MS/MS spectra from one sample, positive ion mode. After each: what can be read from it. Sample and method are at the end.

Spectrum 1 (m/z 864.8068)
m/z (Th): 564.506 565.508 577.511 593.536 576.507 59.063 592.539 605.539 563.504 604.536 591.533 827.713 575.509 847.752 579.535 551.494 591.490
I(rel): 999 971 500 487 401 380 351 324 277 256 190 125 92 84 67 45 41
label: - - [C36H67NO4+•] - - - - [C38H71NO4+•] [C36H67O4+] - [C38H71O4+] - - - [C37H71O4+] - -
What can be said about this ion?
Ion formula probably C54H106NO6+. Class: Glycerolipids. It comes off at 624 s.

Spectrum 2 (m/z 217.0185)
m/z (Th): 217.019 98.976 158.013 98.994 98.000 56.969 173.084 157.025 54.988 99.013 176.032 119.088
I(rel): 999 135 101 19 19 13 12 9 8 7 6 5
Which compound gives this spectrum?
Probably not a sample metabolite as such: iron adduct ion, FeC10H11NO+. It comes off at 656 s.

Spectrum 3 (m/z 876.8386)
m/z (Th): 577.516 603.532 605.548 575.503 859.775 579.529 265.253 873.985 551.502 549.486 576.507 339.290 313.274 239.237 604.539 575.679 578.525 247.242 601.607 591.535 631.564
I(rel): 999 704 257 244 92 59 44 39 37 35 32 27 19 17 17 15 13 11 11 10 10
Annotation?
Ion formula C56H110NO5+; adduct and structure open. It comes off at 660 s.

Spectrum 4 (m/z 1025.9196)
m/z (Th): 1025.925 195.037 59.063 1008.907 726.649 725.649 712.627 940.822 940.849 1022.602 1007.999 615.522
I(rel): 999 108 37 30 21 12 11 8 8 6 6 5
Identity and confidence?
Ion formula C65H121N2O6+; adduct and structure open. Another ion of the same compound would help confirm this. It comes off at 673 s.

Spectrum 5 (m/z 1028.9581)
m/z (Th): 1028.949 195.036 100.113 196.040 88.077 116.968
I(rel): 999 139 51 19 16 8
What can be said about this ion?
Small ions: 100.113 C6H14N+, 88.077 C4H10NO+. Formula: undetermined. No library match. It comes off at 674 s.

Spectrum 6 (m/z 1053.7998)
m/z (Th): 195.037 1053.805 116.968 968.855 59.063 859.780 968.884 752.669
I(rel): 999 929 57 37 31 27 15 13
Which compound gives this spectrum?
Ion formula probably C63H110N2O8P+. It comes off at 679 s.

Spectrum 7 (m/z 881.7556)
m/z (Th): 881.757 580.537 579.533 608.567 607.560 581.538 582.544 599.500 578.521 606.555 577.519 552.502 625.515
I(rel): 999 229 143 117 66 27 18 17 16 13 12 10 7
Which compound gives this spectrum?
Ion formula probably C55H102NaO6+. Another ion of the same compound would help confirm this. It comes off at 690 s.

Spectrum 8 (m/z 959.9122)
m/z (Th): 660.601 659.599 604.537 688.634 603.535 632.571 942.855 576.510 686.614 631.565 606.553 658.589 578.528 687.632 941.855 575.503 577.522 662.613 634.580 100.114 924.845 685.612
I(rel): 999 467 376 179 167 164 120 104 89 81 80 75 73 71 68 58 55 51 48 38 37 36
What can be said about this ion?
Ion formula probably C61H119N2O5+. Another ion of the same compound would help confirm this. It comes off at 695 s.

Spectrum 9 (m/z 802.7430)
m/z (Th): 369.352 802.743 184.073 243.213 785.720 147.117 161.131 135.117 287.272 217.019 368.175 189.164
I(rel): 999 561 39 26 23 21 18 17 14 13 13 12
label: [C27H45+] [C55H96NO2+ precursor] - - - - - - - - - -
Annotation?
Tentatively the lipid CE 28:4 (C55H92O2, [M+NH4]+). It comes off at 711 s.

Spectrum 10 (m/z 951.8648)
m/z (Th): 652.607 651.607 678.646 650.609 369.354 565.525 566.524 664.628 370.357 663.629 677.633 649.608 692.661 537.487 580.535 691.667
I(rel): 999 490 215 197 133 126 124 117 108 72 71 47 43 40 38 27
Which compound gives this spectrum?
Ion formula C61H116NaO5+; adduct and structure open. Another ion of the same compound would help confirm this. It comes off at 712 s.

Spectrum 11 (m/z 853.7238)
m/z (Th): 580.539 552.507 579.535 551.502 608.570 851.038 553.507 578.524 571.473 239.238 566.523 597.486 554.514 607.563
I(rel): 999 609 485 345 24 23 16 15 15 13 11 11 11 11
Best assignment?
Ion formula probably C53H98NaO6+. Another ion of the same compound would help confirm this. It comes off at 721 s.

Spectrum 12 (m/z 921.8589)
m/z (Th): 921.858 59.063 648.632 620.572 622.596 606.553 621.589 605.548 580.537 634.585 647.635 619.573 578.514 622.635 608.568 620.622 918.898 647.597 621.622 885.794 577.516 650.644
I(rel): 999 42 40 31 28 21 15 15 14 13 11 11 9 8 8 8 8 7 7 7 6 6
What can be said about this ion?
Ion formula C57H113N2O6+; adduct and structure open. Another ion of the same compound would help confirm this. It comes off at 724 s.

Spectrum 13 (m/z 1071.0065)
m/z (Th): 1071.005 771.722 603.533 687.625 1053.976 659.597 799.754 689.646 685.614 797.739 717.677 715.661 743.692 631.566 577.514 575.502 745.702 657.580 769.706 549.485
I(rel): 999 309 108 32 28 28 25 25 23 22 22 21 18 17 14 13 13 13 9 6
label: [C69H132NO6+ precursor] [C51H95O4+] [C39H71O4+] - [C69H129O6+ (loss of NH3)] [C43H79O4+] [C53H99O4+] [C45H85O4+] [C45H81O4+] [C53H97O4+] [C47H89O4+] [C47H87O4+] [C49H91O4+] [C41H75O4+] - - - [C43H77O4+] - -
What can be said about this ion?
Ion formula probably C69H132NO6+. It comes off at 737 s.

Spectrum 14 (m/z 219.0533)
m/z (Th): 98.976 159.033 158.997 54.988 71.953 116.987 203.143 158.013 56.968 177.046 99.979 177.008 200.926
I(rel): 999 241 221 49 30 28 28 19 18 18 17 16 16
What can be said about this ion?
Likely metal adduct ion. It comes off at 942 s.

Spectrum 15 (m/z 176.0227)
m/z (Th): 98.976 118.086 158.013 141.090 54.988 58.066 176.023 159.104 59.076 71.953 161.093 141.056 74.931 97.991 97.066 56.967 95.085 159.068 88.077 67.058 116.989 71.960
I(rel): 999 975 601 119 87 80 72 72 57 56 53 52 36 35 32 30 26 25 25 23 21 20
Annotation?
Losses from the precursor: H2O to 158.013. Formula: undetermined. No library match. It comes off at 965 s.

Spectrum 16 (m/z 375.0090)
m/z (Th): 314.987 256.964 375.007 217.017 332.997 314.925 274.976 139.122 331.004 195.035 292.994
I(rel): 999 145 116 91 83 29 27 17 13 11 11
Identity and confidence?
Likely inorganic or metal-containing ion. It comes off at 1064 s.

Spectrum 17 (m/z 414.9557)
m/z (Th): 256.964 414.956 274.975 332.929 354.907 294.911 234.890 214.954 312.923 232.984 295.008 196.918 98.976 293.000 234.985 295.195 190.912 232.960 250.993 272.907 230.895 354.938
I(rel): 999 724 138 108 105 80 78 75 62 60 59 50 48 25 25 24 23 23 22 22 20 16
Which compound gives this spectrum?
Likely inorganic or metal-containing ion. It comes off at 1128 s.

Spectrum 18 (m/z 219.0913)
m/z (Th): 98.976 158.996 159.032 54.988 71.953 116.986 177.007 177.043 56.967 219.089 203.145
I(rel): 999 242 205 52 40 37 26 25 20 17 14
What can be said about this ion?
Likely metal adduct ion. It comes off at 1179 s.

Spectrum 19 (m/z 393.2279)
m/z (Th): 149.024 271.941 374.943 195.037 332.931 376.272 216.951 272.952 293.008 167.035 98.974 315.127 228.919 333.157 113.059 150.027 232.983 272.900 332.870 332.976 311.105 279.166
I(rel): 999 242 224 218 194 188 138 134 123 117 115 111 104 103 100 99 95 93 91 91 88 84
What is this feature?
Ion formula probably C22H33O6+. It comes off at 1183 s.

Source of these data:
Source: Homo sapiens
Material: cultured liver cells
Strain: Huh-7
Method: positive mode QTOF
Study: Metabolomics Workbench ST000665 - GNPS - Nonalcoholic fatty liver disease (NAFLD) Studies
